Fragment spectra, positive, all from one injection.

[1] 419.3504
# VS, 70-100%
153.0534 [C8H9O3+]
# S, 30-70%
417.3287
# M, 10-30%
193.0851 [C11H13O3+]	151.0722	149.0244	125.1292	113.1308	111.1165 [C8H15+]	85.1018 [C6H13+]	83.0862 [C6H11+]
Assignment: Likely formula C27H46O3 ([M+H]+, ion C27H47O3+). A better scan would help confirm this. Confidence 0.75. Observed at 7.8 min.

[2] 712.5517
# VS, 70-100%
414.2999 [C26H40NO3+]
# M, 10-30%
415.3022	339.2655
# W, 0-10%
416.3040	229.1562	161.1315 [C12H17+]	158.0807 [C7H12NO3+]	147.1166 [C11H15+]	135.1164 [C10H15+]	76.0398 [C2H6NO2+]
Assignment: Best ion formula, uncertain: C44H74NO6+. A better scan would help confirm this. Confidence 0.86. Observed at 7.9 min.
Possible structures for C44H73NO6 [M+H]+ (probability): 0.27 CCCCCC=CCC=CCCCCCCCC(=O)OC1CCC2(C)C(CCC3C2CC(O)C2(C)C(C(C)CCC(=O)NCC(=O)O)CCC32)C1 | 0.73 other

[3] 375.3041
# VS, 70-100%
123.1165 [C9H15+]
# S, 30-70%
375.3053 [precursor]
# M, 10-30%
253.1973	251.1792 [C19H23+]	249.1671	199.1478 [C15H19+]	197.1332	183.1185	169.0976	81.0689 [C6H9+]
Assignment: Best ion formula, uncertain: C28H39+. Confidence 0.57. Observed at 7.9 min.

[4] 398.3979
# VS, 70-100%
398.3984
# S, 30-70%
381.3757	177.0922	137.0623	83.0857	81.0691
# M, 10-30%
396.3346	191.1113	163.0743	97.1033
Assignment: Best ion formula, uncertain: C25H52NO2+. A better scan would help confirm this. Observed at 7.9 min.

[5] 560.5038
# VS, 70-100%
264.2676 [C18H34N+]	262.2535
# S, 30-70%
543.4973	542.4922 [C36H64NO2+]
# M, 10-30%
524.4829 [C36H62NO+]	282.2776	252.2674 [C17H34N+]	250.2550	124.0873	93.0696 [C7H9+]
Assignment: The ion is C36H66NO3+. A better scan would help confirm this. Confidence 0.93. Observed at 7.9 min.

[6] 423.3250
# VS, 70-100%
165.0907 [C10H13O2+]
# S, 30-70%
421.3510	95.0856 [C7H11+]	81.0704 [C6H9+]
# M, 10-30%
423.3217 [precursor]	166.0927	149.1315 [C11H17+]	137.1318 [C10H17+]	123.1163 [C9H15+]	109.1023
Assignment: The ion is C29H43O2+. A better scan would help confirm this. Confidence 0.97. Observed at 7.9 min.
Possible structures (probability): 0.30 Vatiquinone, CC(C)=CCCC(C)=CCCC(C)=CCCC(C)(O)CCC1=C(C)C(=O)C(C)=C(C)C1=O as [M+H-H2O]+ | 0.17 CC(C)=CCCC(C)=CC=CC(C)=CCCC1(C)CCc2c(C)c(O)c(C)c(C)c2O1 as [M+H]+ | 0.53 other

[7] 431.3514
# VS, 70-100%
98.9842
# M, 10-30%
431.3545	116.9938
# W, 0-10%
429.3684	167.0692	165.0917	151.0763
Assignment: Best ion formula, uncertain: C28H47O3+. A better scan would help confirm this. Much of the strong signal is not assigned to this ion. Observed at 7.9 min.

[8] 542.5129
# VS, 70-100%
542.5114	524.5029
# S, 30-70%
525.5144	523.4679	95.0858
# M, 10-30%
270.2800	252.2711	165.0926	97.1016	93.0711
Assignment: Tentatively the lipid Cer 33:0;O3 (C33H67NO4, [M+H]+). Observed at 8.0 min.

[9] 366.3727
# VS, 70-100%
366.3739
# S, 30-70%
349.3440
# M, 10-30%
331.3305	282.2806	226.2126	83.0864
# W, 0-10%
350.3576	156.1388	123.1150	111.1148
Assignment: The ion is C24H48NO+. Observed at 8.1 min.

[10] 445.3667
# VS, 70-100%
139.0755 [C8H11O2+]
# S, 30-70%
445.3673 [precursor]	307.3024	85.1016 [C6H13+]
# M, 10-30%
289.2826	193.0854 [C11H13O3+]	165.0898 [C10H13O2+]	109.0996	107.0860 [C8H11+]	95.0842
Assignment: The ion is C29H49O3+. A better scan would help confirm this. Confidence 0.96. Observed at 8.1 min.
Possible structures for C29H48O3 [M+H]+ (probability): 0.07 CC(=CCC1=C(C)C(=O)C2(C)OC2(C)C1=O)CCCC(C)CCCC(C)CCCC(C)C | 0.03 Cc1c(C)c2c(c(C=O)c1O)CCC(C)(CCCC(C)CCCC(C)CCCC(C)C)O2 | 0.90 other

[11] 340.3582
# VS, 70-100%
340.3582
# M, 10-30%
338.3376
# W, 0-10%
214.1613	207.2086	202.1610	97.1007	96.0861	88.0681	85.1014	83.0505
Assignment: Best ion formula, uncertain: C22H46NO+. A better scan would help confirm this. Observed at 8.1 min.

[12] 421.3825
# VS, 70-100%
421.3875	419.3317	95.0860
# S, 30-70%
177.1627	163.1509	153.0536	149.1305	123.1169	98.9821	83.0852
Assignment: Low-mass fragments fit 123.1169 C9H15+, 83.0852 C6H11+. Observed at 8.1 min.

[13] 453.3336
# VS, 70-100%
453.3333 [precursor]	187.0360 [C9H8NaO3+]
# W, 0-10%
205.0464	188.0393
Assignment: Best ion formula, uncertain: C28H46NaO3+. Confidence 0.58. Observed at 8.2 min.
Possible structures for C28H46O3 [M+Na]+ (probability): 0.11 Cc1c(O)cc2c(c1C=O)OC(C)(CCCC(C)CCCC(C)CCCC(C)C)CC2 | 0.10 Cc1cc(O)c(C=O)c2c1OC(C)(CCCC(C)CCCC(C)CCCC(C)C)CC2 | 0.06 CC(=O)c1c(O)ccc2c1OC(C)(CCCC(C)CCCC(C)CCCC(C)C)CC2 | 0.04 CC(=O)c1cc2c(cc1O)OC(C)(CCCC(C)CCCC(C)CCCC(C)C)CC2 | 0.69 other

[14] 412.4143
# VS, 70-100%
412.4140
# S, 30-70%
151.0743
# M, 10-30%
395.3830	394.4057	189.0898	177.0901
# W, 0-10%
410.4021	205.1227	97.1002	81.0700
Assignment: The ion is C26H54NO2+. Observed at 8.2 min.

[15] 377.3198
# VS, 70-100%
377.3192
# M, 10-30%
293.2237	253.1940 [C19H25+]	252.1873 [C19H24+•]	251.1797 [C19H23+]	197.1348	183.1164 [C14H15+]	157.1026	125.1328 [C9H17+]	83.0857 [C6H11+]
Assignment: Best ion formula, uncertain: C28H41+. Confidence 0.88. Observed at 8.3 min.
Possible structures for C28H44O2 [M+H-2H2O]+ (probability): 0.15 5,6-Epoxyergosterol, CC(C)C(C)C=CC(C)C1CCC2C3=CC4OC45CC(O)CCC5(C)C3CCC21C | 0.13 1alpha-hydroxyvitamin D2, C=C1C(=CC=C2CCCC3(C)C2CCC3C(C)C=CC(C)C(C)C)CC(O)CC1O | 0.05 CC1=C(C=CC2=CCCC3(C)C2CCC3C(C)C=CC(C)C(C)C)CC(O)CC1O | 0.67 other

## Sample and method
Organism or sample type: Homo sapiens
Acquired on: maXis
Extract: 90% ethanol
Material: feces (swab extract)
Dataset: AMG 500 09202016
Tags: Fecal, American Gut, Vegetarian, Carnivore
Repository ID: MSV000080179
